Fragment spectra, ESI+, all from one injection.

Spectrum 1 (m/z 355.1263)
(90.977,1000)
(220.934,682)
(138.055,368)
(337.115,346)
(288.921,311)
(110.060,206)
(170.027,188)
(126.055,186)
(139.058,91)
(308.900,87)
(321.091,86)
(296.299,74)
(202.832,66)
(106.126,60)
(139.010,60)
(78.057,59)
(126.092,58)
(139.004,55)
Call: Best ion formula, uncertain: C17H20N2NaO5+. This ion alone may not settle the call. Much of the strong signal is not assigned to this ion. RT 3.4 min.

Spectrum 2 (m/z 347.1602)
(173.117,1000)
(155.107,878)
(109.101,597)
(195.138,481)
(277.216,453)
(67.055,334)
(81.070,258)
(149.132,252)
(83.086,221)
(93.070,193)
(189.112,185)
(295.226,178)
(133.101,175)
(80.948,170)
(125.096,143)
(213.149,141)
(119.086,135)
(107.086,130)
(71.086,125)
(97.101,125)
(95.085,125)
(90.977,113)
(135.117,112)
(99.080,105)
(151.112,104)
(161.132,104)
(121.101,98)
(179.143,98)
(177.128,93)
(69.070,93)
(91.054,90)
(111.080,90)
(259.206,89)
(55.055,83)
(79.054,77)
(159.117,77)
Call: Ion C18H23N2O5+, likely [M+H]+ of C18H22N2O5; structure open. This scan alone may not settle the call. RT 3.9 min.
Annotated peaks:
  195.138 C12H19O2+
  189.112 C9H17O4+
  179.143 C12H19O+
  177.128 C12H17O+
  173.117 C9H17O3+
  161.132 C12H17+
  159.117 C12H15+
  155.107 C9H15O2+
  151.112 C10H15O+
  149.132 C11H17+
  135.117 C10H15+
  133.101 C10H13+
  125.096 C8H13O+
  121.101 C9H13+
  119.086 C9H11+
  111.080 C7H11O+
  109.101 C8H13+
  107.086 C8H11+
  99.080 C6H11O+
  97.101 C7H13+
  95.085 C7H11+
  93.070 C7H9+
  91.054 C7H7+
  83.086 C6H11+
  81.070 C6H9+
  79.054 C6H7+
  71.086 C5H11+
  69.070 C5H9+
  67.055 C5H7+
  55.055 C4H7+

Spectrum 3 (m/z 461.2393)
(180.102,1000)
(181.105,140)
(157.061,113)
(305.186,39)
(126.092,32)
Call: Fragments with one fitting formula: 157.061 C6H9N2O3+. Ranked ion formulas (unconfirmed): C23H33N4O6+ 0.41. RT 3.2 min.

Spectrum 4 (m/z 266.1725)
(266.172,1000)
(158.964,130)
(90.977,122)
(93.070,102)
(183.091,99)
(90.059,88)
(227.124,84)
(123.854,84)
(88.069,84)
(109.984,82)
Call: Composition C13H25NNaO3+; not identified further. This ion alone may not settle the call. RT 3.8 min.

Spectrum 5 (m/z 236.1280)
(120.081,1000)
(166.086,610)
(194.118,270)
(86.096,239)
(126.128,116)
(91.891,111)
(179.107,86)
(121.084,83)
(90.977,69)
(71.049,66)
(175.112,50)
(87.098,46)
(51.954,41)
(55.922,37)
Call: [M+H]+ of C13H17NO3, probably Phe-C4:0, CCCC(=O)NC(Cc1ccccc1)C(=O)O. Likely class: Carboxylic acids and derivatives. RT 3.4 min.
Annotated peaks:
  194.118 C11H16NO2+ (loss of C2H2O)
  179.107 C11H15O2+ (loss of C2H3NO)
  175.112 C12H15O+ (loss of CH3NO2)
  166.086 C9H12NO2+ from *NC(Cc1ccccc1)C(=O)O
  120.081 C8H10N+ phenylalanine immonium
  86.096 C5H12N+
  71.049 C4H7O+ from *C(=O)CCC
Structure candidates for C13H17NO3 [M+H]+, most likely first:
  Phe-C4:0, CCCC(=O)NC(Cc1ccccc1)C(=O)O, p=0.75
  2-(2-methylpropanoylamino)-3-phenylpropanoic acid, CC(C)C(=O)NC(Cc1ccccc1)C(=O)O, p=0.05
  something else, p=0.20

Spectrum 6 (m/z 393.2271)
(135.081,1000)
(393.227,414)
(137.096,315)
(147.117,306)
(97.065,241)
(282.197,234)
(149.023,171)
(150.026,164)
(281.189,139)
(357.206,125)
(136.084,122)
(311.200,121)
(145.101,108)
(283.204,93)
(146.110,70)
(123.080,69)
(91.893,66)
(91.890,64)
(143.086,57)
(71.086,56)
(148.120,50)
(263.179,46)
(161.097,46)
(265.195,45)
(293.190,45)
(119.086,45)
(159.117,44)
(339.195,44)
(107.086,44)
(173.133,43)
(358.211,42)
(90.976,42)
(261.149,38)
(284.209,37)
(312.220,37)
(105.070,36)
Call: Ion C22H33O6+, likely [M+H]+ of C22H32O6; structure open. RT 3.6 min.
Annotated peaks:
  393.227 C22H33O6+ precursor
  357.206 C22H29O4+ (loss of 2 H2O)
  339.195 C22H27O3+ (loss of 3 H2O)
  311.200 C21H27O2+ (loss of CH6O4)
  293.190 C21H25O+
  282.197 C20H26O+•
  281.189 C20H25O+
  265.195 C20H25+
  263.179 C20H23+
  173.133 C13H17+
  161.097 C11H13O+
  159.117 C12H15+
  149.023 C8H5O3+
  147.117 C11H15+
  145.101 C11H13+
  143.086 C11H11+
  137.096 C9H13O+
  135.081 C9H11O+
  123.080 C8H11O+
  119.086 C9H11+
  107.086 C8H11+
  97.065 C6H9O+
  71.086 C5H11+
Structure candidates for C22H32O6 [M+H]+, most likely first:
  CC1CC2C(C(O)CC3(C)C2CC(O)C3(O)C(=O)CO)C2(C)CCC(=O)C=C12, p=0.22
  something else, p=0.78

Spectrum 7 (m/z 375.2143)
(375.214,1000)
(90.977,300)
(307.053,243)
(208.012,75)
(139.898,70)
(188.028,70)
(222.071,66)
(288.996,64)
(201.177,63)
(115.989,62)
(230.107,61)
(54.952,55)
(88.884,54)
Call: Best ion formula, uncertain: C20H32NaO5+. This scan alone may not settle the call. RT 3.9 min.

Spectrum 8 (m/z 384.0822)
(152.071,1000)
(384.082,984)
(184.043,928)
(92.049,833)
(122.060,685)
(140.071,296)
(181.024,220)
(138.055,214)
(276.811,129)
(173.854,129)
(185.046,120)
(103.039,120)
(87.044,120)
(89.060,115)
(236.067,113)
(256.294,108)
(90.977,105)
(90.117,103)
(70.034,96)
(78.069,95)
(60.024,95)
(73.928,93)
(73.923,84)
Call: Ion C16H16F2N3O4S+, likely [M+H]+ of C16H15F2N3O4S; structure open. Likely class: Benzimidazoles. RT 2.9 min.
Annotated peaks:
  384.082 C16H16F2N3O4S+ precursor
  152.071 C8H10NO2+
  140.071 C7H10NO2+
  138.055 C7H8NO2+
  122.060 C7H8NO+
  103.039 C4H7O3+
  92.049 C6H6N+
  87.044 C4H7O2+
  60.024 C2H3FN+
Structure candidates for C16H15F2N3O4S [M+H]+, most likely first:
  COc1ccnc(CSn2cnc3c2CCC2=C3OC(F)(F)O2)c1OC, p=0.16
  COc1ccnc(CSc2nc3cc(OC(F)F)c(O)cc3[nH]2)c1OC (in silico), p=0.09
  Pantoprazole, COc1ccnc(CS(=O)c2nc3cc(OC(F)F)ccc3[nH]2)c1OC, p=0.04
  something else, p=0.71

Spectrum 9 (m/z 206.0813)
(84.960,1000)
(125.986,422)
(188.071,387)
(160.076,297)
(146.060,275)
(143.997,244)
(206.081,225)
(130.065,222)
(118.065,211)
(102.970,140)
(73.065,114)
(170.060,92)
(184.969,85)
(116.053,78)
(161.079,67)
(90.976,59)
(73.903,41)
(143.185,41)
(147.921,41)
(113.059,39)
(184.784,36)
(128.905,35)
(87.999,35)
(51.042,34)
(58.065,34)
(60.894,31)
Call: Best ion formula, uncertain: C11H12NO3+. Much of the strong signal is not assigned to this ion. RT 2.8 min.

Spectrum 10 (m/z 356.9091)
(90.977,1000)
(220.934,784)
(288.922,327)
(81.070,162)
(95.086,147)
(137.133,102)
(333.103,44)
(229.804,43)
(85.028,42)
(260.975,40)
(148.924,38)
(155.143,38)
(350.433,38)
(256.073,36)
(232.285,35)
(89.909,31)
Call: Fragments with one fitting formula: 137.133 C10H17+, 95.086 C7H11+, 81.070 C6H9+. RT 3.8 min.

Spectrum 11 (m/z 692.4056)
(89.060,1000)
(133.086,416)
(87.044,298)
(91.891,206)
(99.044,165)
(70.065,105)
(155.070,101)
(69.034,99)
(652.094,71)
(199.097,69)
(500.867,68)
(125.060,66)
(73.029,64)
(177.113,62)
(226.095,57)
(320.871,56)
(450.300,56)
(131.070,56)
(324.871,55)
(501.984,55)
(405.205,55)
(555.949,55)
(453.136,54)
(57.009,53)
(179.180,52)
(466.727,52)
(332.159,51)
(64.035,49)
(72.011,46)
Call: Ion C30H62NO16+, likely [M+NH4]+ of C30H58O16; structure open. This scan alone may not settle the call. RT 2.8 min.
Annotated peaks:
  199.097 C10H15O4+
  179.180 C13H23+
  177.113 C8H17O4+
  155.070 C8H11O3+
  133.086 C6H13O3+
  131.070 C6H11O3+
  125.060 C7H9O2+
  99.044 C5H7O2+
  89.060 C4H9O2+
  87.044 C4H7O2+
  73.029 C3H5O2+
  69.034 C4H5O+
Structure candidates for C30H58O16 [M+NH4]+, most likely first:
  OCCOCCOCCOCCOCCOCCOC1COC2C(OCCOCCOCCOCCOCCOCCO)COC12 (in silico), p=0.10
  O=C(O)CCCCC(=O)OCCOCCOCCOCCOCCOCCOCCOCCOCCOCCOCCOCCO, p=0.04
  something else, p=0.86

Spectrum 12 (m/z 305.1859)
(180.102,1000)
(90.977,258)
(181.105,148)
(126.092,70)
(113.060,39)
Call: Ion C17H25N2O3+, likely [M+H]+ of C17H24N2O3; structure open. This scan alone may not settle the call. RT 3.3 min.
Annotated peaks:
  180.102 C10H14NO2+
  126.092 C7H12NO+

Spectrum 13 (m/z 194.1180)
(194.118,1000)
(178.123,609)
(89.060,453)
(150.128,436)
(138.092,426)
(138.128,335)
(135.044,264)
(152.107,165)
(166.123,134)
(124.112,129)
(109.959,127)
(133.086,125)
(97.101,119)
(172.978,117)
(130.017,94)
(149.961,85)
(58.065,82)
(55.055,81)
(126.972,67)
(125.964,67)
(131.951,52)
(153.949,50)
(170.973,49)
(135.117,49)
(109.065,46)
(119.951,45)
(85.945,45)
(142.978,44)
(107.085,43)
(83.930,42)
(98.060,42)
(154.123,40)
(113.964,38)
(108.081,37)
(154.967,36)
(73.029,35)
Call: Best ion formula, uncertain: C11H16NO2+. This scan alone may not settle the call. RT 2.8 min.
Annotated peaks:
  194.118 C11H16NO2+ precursor
  166.123 C10H16NO+ (loss of CO)
  152.107 C9H14NO+ (loss of C2H2O)
  150.128 C10H16N+ (loss of CO2)
  138.128 C9H16N+ (loss of C2O2)
  138.092 C8H12NO+ (loss of C3H4O)
  135.117 C10H15+ (loss of CHNO2)
  135.044 C8H7O2+ (loss of C3H9N)
  124.112 C8H14N+ (loss of C3H2O2)
  109.065 C7H9O+ (loss of C4H7NO)
  108.081 C7H10N+ (loss of C4H6O2)
  107.085 C8H11+ (loss of C3H5NO2)
  98.060 C5H8NO+ (loss of C6H8O)
  97.101 C7H13+ (loss of C4H3NO2)
  73.029 C3H5O2+
  58.065 C3H8N+
  55.055 C4H7+

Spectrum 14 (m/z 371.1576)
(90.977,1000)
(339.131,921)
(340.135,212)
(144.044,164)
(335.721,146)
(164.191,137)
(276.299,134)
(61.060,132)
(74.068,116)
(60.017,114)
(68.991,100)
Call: Composition C18H24N2NaO5+; not identified further. This scan alone may not settle the call. RT 3.7 min.

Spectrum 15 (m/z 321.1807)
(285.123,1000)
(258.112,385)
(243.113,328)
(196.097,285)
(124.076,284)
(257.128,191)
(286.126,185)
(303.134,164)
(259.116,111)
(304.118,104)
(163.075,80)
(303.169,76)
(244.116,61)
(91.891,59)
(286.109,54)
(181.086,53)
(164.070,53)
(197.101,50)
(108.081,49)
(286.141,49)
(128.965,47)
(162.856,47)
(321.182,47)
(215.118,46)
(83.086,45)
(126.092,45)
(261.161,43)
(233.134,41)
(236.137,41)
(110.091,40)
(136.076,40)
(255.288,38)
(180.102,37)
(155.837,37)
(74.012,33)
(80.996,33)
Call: Composition C17H25N2O4+; not identified further. This scan alone may not settle the call. Much of the strong signal is not assigned to this ion. RT 3.0 min.

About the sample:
Source: Homo sapiens
Instrument: Q Exactive
Preparation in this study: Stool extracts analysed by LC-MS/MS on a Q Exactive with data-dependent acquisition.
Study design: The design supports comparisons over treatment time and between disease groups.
Sample metadata: clinical group: ulcerative colitis; time: week 2; material: feces
Study: Untargeted Metabolomics Samples UCSD
MassIVE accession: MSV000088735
